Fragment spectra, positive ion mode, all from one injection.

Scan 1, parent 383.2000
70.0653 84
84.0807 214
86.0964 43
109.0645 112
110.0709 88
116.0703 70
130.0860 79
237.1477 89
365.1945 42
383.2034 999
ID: Low-mass fragments fit 130.0860 C6H12NO2+, 110.0709 C5H8N3+, 109.0645 C7H9O+, 84.0807 C5H10N+, 70.0653 C4H8N+. Commonly read as 110.0709 (histidine immonium), 84.0807 (lysine or pipecolate immonium), 70.0653 (proline immonium), though other structures fit. tR 159 s.

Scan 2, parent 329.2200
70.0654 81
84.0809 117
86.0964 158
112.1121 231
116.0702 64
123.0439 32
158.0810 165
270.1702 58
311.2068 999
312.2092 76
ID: Best ion formula, uncertain: C18H30N2NaO2+. This ion alone may not settle the call. tR 157 s.

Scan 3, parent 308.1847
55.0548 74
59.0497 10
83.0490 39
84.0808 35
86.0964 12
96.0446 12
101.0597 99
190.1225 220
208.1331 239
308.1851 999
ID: Best ion formula, uncertain: C17H26NO4+. Confidence 0.77. tR 155 s.

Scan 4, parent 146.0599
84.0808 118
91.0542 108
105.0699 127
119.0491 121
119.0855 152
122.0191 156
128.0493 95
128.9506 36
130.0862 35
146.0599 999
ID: Mass differences fit H2O to 128.0493, HCN to 119.0491. Main product ions: 128.0493 C9H6N+, 119.0491 C8H7O+, 91.0542 C7H7+. Ion formula C9H8NO+; adduct and structure open. tR 157 s.

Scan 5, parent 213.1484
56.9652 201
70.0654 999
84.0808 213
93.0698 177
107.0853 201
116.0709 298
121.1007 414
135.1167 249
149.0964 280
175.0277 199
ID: Low-mass fragments fit 135.1167 C10H15+, 121.1007 C9H13+, 107.0853 C8H11+, 93.0698 C7H9+. tR 162 s.

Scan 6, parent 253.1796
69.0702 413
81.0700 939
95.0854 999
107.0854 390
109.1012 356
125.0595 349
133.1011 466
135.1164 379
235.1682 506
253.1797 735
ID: Mass differences fit H2O to 235.1682. Low-mass fragments fit 133.1011 C10H13+, 107.0854 C8H11+, 95.0854 C7H11+, 81.0700 C6H9+, 69.0702 C5H9+. tR 156 s.

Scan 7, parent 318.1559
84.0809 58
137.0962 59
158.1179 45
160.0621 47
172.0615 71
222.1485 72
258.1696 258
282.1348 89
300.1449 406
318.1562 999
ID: Mass differences fit H2O to 300.1449, 2 H2O to 282.1348. Low-mass fragments fit 158.1179 C8H16NO2+, 137.0962 C9H13O+, 84.0809 C5H10N+. tR 152 s.

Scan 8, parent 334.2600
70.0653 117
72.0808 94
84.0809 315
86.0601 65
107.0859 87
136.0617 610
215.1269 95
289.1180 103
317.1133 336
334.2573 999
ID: Low-mass fragments fit 136.0617 C5H6N5+, 107.0859 C8H11+, 84.0809 C5H10N+, 72.0808 C4H10N+, 70.0653 C4H8N+. Commonly read as 136.0617 (protonated adenine), 84.0809 (lysine or pipecolate immonium), 70.0653 (proline immonium), though other structures fit. tR 158 s.

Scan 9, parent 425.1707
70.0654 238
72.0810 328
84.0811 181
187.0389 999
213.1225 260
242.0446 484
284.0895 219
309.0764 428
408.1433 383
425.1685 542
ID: Mass differences fit NH3 to 408.1433. Assigned ions: 408.1433 C23H22NO6+, 309.0764 C18H13O5+, 242.0446 C13H8NO4+, 213.1225 C10H17N2O3+, 187.0389 C11H7O3+, 72.0810 C4H10N+. Likely formula C23H24N2O6 ([M+H]+, ion C23H25N2O6+). Confidence 0.85. tR 154 s.

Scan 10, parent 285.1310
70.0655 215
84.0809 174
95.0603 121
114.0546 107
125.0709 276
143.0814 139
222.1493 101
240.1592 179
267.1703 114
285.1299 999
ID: Low-mass fragments fit 143.0814 C6H11N2O2+, 125.0709 C6H9N2O+, 95.0603 C5H7N2+, 84.0809 C5H10N+, 70.0655 C4H8N+. Commonly read as 84.0809 (lysine or pipecolate immonium), 70.0655 (proline immonium), though other structures fit. tR 153 s.

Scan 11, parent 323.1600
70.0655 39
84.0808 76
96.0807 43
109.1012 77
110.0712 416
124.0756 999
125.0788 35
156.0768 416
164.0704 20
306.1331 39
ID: Low-mass fragments fit 156.0768 C6H10N3O2+, 124.0756 C7H10NO+, 110.0712 C5H8N3+, 109.1012 C8H13+, 84.0808 C5H10N+. Commonly read as 110.0712 (histidine immonium), though other structures fit. tR 152 s.

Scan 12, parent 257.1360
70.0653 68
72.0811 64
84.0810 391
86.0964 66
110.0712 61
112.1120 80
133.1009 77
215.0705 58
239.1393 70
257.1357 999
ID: Best ion formula, uncertain: C16H18NO2+. What was isolated is the M+1 isotope of that ion. Confidence 0.60. tR 156 s.

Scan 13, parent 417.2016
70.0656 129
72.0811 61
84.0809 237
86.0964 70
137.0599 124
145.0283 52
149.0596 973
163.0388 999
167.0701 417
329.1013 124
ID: Low-mass fragments fit 137.0599 C8H9O2+, 86.0964 C5H12N+, 84.0809 C5H10N+, 72.0811 C4H10N+, 70.0656 C4H8N+. Commonly read as 84.0809 (lysine or pipecolate immonium), though other structures fit. Formula candidates: C22H29N2O6+ 0.64. The first would be C22H28N2O6 as [M+H]+. tR 153 s.

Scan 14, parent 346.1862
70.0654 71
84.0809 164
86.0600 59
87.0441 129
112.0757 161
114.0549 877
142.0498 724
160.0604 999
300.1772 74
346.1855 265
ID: Low-mass fragments fit 160.0604 C6H10NO4+, 142.0498 C6H8NO3+, 114.0549 C5H8NO2+, 112.0757 C6H10NO+, 84.0809 C5H10N+. Commonly read as 84.0809 (lysine or pipecolate immonium), though other structures fit. tR 154 s.

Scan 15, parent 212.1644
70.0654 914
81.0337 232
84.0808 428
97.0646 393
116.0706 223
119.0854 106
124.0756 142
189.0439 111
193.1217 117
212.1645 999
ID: Ion formula C12H22NO2+; adduct and structure open. A better scan would help confirm this. Confidence 0.96. tR 154 s.
Possible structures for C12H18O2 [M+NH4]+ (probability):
2-Octanoylfuran, CCCCCCCC(=O)c1ccco1: 0.11
not listed: 0.89

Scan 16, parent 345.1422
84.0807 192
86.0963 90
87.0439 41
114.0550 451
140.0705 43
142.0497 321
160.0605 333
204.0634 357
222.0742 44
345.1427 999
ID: Low-mass fragments fit 160.0605 C6H10NO4+, 142.0497 C6H8NO3+, 114.0550 C5H8NO2+, 86.0963 C5H12N+, 84.0807 C5H10N+. Commonly read as 86.0963 (leucine or isoleucine immonium), 84.0807 (lysine or pipecolate immonium), though other structures fit. tR 152 s.

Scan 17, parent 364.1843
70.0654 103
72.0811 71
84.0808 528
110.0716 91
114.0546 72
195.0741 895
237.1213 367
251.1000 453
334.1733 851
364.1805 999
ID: Mass differences fit CH2O to 334.1733. Low-mass fragments fit 114.0546 C5H8NO2+, 84.0808 C5H10N+, 72.0811 C4H10N+, 70.0654 C4H8N+. Commonly read as 84.0808 (lysine or pipecolate immonium), though other structures fit. tR 153 s.

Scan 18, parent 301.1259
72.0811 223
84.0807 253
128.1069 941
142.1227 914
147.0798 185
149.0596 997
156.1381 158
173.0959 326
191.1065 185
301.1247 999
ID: Low-mass fragments fit 142.1227 C8H16NO+, 128.1069 C7H14NO+, 84.0807 C5H10N+, 72.0811 C4H10N+. Commonly read as 84.0807 (lysine or pipecolate immonium), though other structures fit. tR 155 s.

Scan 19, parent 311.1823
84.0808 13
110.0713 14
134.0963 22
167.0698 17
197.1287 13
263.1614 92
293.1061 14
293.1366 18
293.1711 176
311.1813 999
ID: Mass differences fit H2O to 293.1711. Best ion formula, uncertain: C15H28NaO5+. A better scan would help confirm this. Confidence 0.73. tR 155 s.

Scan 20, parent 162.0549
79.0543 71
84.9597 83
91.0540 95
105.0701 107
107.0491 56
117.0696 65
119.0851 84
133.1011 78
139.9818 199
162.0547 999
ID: Assigned ions: 107.0491 C7H7O+, 91.0540 C7H7+, 79.0543 C6H7+. Likely formula C9H7NO2 ([M+H]+, ion C9H8NO2+). tR 152 s.

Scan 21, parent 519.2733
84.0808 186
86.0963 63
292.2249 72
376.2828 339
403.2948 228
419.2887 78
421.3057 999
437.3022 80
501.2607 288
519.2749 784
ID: Low-mass fragments fit 86.0963 C5H12N+, 84.0808 C5H10N+. Commonly read as 84.0808 (lysine or pipecolate immonium), though other structures fit. Formula candidates: C24H43N2O8S+ 0.27. tR 159 s.

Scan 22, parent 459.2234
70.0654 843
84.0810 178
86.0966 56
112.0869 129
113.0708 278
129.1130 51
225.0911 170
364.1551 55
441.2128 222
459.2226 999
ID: Mass differences fit H2O to 441.2128. Low-mass fragments fit 113.0708 C5H9N2O+, 112.0869 C5H10N3+, 86.0966 C5H12N+, 84.0810 C5H10N+, 70.0654 C4H8N+. Commonly read as 84.0810 (lysine or pipecolate immonium), 70.0654 (proline immonium), though other structures fit. Formula candidates: C23H31N4O6+ 0.87. The first would be C23H30N4O6 as [M+H]+. tR 161 s.

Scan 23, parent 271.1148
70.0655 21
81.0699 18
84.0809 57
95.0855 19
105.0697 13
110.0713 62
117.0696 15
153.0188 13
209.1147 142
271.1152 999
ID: Low-mass fragments fit 110.0713 C5H8N3+, 95.0855 C7H11+, 84.0809 C5H10N+, 81.0699 C6H9+, 70.0655 C4H8N+. Commonly read as 110.0713 (histidine immonium), 84.0809 (lysine or pipecolate immonium), though other structures fit. Formula candidates: C9H15N6O4+ 0.42. tR 161 s.

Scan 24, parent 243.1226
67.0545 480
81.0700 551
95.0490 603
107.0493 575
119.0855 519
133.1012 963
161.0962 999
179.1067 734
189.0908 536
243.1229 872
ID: Mass differences fit 3 H2O to 189.0908, CH2O2 + H2O to 179.1067, C6H10O5 to 81.0700. Low-mass fragments fit 133.1012 C10H13+, 119.0855 C9H11+, 107.0493 C7H7O+, 95.0490 C6H7O+, 81.0700 C6H9+. tR 154 s.

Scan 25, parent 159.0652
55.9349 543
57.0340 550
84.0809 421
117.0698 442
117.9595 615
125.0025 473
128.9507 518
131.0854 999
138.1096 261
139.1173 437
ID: Low-mass fragments fit 57.0340 C3H5O+. tR 158 s.

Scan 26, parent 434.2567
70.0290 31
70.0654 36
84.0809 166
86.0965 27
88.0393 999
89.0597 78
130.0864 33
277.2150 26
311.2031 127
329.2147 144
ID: Low-mass fragments fit 89.0597 C4H9O2+, 88.0393 C3H6NO2+, 84.0809 C5H10N+. Commonly read as 84.0809 (lysine or pipecolate immonium), though other structures fit. Formula candidates: C21H40NO6S+ 0.54. The first would be C21H39NO6S as [M+H]+. tR 157 s.

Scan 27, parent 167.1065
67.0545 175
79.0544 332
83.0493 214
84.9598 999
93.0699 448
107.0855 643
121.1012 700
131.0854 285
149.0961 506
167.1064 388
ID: Mass differences fit H2O to 149.0961, 2 H2O to 131.0854, CH2O2 to 121.1012, C2H4O2 to 107.0855. Low-mass fragments fit 149.0961 C10H13O+, 121.1012 C9H13+, 107.0855 C8H11+, 93.0699 C7H9+, 79.0544 C6H7+. tR 161 s.

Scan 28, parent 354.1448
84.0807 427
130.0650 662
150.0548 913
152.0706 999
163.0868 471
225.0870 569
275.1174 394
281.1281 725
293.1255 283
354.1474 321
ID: Tentatively Cc1ncc(CO)c(C2NC(C(=O)O)Cc3c2[nH]c2ccccc32)c1O (C19H19N3O4, [M+H]+). Confidence 0.52. tR 153 s.
Possible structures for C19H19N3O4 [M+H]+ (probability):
Cc1ncc(CO)c(C2NC(C(=O)O)Cc3c2[nH]c2ccccc32)c1O: 0.52
not listed: 0.48

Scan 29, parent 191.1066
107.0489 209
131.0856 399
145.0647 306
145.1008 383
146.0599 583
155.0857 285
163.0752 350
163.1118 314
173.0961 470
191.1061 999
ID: Mass differences fit H2O to 173.0961, C2H4 to 163.0752, CH2O2 to 145.1008, C2H4O2 to 131.0856. Peaks explained: 173.0961 C12H13O+, 163.0752 C10H11O2+, 145.1008 C11H13+, 131.0856 C10H11+. Ion formula C12H15O2+; adduct and structure open. Confidence 1.00. tR 153 s.

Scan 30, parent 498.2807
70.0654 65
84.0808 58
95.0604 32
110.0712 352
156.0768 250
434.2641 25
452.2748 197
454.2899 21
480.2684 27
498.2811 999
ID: Mass differences fit CH2O2 to 452.2748. Best ion formula, uncertain: C24H40N3O8+. A better scan would help confirm this. Confidence 0.69. tR 158 s.

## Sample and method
Sample origin: Mus musculus
Mass spectrometer: Q Exactive
Treatment: MV
Sleep: sleep deprivation
Extract: methanol-water (1:1)
Latitude and longitude as deposited: 42.06 N, 87.67 W
Method: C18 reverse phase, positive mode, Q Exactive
Material: stool
Time: post stress
Strain: C57BL/6N
Study: ONR Primary - Stool
Keywords: sleep, GNPS, ONR, Stool, Metabolomics
